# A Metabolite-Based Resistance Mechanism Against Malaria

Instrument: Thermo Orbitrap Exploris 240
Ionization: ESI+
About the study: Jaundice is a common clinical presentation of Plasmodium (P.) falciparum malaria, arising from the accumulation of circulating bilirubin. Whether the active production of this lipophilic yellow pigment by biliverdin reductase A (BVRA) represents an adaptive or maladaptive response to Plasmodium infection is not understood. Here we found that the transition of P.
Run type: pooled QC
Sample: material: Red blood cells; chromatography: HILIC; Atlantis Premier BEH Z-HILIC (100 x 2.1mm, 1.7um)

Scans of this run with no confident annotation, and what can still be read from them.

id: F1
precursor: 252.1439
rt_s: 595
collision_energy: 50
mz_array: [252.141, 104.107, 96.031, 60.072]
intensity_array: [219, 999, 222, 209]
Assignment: Tentative composition C10H22NO6+. This scan alone may not settle the call.
Peak formulas, by exact mass: 104.107 C5H14NO+

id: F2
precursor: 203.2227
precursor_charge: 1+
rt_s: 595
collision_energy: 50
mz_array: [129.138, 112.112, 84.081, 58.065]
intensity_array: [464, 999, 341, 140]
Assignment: [M+H]+ of C10H26N4: Spermine, NCCCNCCCCNCCCN. Much of the strong signal is not assigned to this ion.

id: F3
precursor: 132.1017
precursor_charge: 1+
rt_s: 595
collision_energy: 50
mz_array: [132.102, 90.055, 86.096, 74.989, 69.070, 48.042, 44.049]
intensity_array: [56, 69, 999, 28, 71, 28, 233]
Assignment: [M+H]+ of C6H13NO2; probably Leucine, CC(C)CC(N)C(=O)O or a near isomer. Class: Carboxylic acids and derivatives.
Peak formulas, by exact mass: 44.049 C2H6N+; 69.070 C5H9+; 86.096 C5H12N+; 90.055 C3H8NO2+; 132.102 C6H14NO2+ precursor
Candidates for C6H13NO2 [M+H]+, with the chance of each: Leucine, CC(C)CC(N)C(=O)O, p=81%; something else, p=19%

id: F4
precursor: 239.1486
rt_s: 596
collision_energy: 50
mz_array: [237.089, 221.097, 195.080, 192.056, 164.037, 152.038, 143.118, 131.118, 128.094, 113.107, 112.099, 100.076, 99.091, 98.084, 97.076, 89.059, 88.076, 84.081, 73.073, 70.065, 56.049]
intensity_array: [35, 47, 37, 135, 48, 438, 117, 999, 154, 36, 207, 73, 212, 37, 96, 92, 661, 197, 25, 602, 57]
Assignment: Small ions: 143.118 C7H15N2O+, 131.118 C6H15N2O+, 100.076 C5H10NO+, 99.091 C5H11N2+, 97.076 C5H9N2+, 89.059 C4H9O2+, 88.076 C4H10NO+, 84.081 C5H10N+, 70.065 C4H8N+, 56.049 C3H6N+. Formula: undetermined. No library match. The spectrum may be mixed.

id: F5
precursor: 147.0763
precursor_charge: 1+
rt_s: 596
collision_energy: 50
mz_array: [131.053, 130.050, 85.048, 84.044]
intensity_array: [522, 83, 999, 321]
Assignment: Composition C5H11N2O3+; not identified further. Much of the strong signal is not assigned to this ion.

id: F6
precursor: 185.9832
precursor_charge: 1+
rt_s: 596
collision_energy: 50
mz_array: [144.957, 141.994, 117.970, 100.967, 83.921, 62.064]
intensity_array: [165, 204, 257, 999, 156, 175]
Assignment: Likely inorganic or metal-containing ion.

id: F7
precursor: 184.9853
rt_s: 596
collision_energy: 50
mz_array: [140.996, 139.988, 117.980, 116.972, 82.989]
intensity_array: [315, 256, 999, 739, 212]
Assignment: Likely inorganic or metal-containing ion. This scan alone may not settle the call. The spectrum may be mixed.

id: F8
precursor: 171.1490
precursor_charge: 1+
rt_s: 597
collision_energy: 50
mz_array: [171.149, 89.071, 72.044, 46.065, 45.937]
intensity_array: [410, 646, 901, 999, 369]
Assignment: C9H19N2O+; most likely C9H18N2O as [M+H]+. No structure assigned.
Peak formulas, by exact mass: 46.065 C2H8N+; 72.044 C3H6NO+; 89.071 C3H9N2O+; 171.149 C9H19N2O+ precursor
Candidates for C9H18N2O [M+H]+, with the chance of each: 3-Cyclohexyl-1,1-dimethylurea, CN(C)C(=O)NC1CCCCC1, p=10%; 1-Cyclohexyl-3-ethylurea, CCNC(=O)NC1CCCCC1, p=4%; something else, p=86%

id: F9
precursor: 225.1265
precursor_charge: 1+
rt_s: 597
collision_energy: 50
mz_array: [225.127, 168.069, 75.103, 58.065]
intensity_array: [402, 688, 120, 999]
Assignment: Tentative composition C8H21N2O3S+.
Peak formulas, by exact mass: 58.065 C3H8N+; 168.069 C5H14NO3S+; 225.127 C8H21N2O3S+ precursor

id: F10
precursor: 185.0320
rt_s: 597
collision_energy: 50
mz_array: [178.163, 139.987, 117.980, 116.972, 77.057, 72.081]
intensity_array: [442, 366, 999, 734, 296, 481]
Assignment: Composition C5H10KN2O3+; not identified further. This ion alone may not settle the call. Much of the strong signal is not assigned to this ion.

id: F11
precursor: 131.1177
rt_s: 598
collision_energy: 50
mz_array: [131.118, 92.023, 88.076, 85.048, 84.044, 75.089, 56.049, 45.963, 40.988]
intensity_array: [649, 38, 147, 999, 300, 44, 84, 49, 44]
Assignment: Tentative composition C6H15N2O+. May be an in-source fragment. Much of the strong signal is not assigned to this ion. The spectrum may be mixed.

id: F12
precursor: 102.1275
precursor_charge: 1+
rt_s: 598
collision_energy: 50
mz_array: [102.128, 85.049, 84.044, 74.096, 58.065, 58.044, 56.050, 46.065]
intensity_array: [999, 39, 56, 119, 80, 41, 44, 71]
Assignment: [M+H]+ of C6H15N; best candidate, uncertain: Triethylamine, CCN(CC)CC. Class: Organonitrogen compounds.
Peak formulas, by exact mass: 46.065 C2H8N+; 58.065 C3H8N+; 74.096 C4H12N+; 102.128 C6H16N+ precursor
Candidates for C6H15N [M+H]+, with the chance of each: Triethylamine, CCN(CC)CC, p=67%; something else, p=33%

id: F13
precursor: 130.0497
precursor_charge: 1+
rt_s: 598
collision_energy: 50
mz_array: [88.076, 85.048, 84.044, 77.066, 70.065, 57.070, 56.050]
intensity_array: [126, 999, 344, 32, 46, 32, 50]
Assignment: Composition C5H8NO3+; not identified further. Much of the strong signal is not assigned to this ion.

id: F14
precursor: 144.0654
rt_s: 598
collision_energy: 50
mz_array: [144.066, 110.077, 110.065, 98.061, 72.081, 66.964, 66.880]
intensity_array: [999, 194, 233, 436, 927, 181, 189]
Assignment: C6H10NO3+; most likely C6H9NO3 as [M+H]+. No structure assigned. Class: Carboxylic acids and derivatives. The spectrum may be mixed.
Peak formulas, by exact mass: 72.081 C4H10N+; 98.061 C5H8NO+; 144.066 C6H10NO3+ precursor
Candidates for C6H9NO3 [M+H]+, with the chance of each: Trimethadione, CN1C(=O)OC(C)(C)C1=O, p=44%; something else, p=56%

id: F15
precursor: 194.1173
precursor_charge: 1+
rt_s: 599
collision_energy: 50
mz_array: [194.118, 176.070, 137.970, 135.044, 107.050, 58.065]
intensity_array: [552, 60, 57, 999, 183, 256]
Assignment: Precursor loses C3H9N to 135.044. Small ions: 58.065 C3H8N+. Formula: undetermined. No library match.

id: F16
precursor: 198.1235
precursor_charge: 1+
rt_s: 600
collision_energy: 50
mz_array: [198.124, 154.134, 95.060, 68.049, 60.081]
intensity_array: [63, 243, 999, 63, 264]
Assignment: [M+H]+ of C9H15N3O2, probably Hercynine, C[N+](C)(C)C(Cc1cnc[nH]1)C(=O)[O-].
Peak formulas, by exact mass: 60.081 C3H10N+ protonated trimethylamine; 68.049 C4H6N+; 95.060 C5H7N2+; 154.134 C8H16N3+; 198.124 C9H16N3O2+ precursor
Candidates for C9H15N3O2 [M+H]+, with the chance of each: Hercynine, C[N+](C)(C)C(Cc1cnc[nH]1)C(=O)[O-], p=71%; something else, p=29%
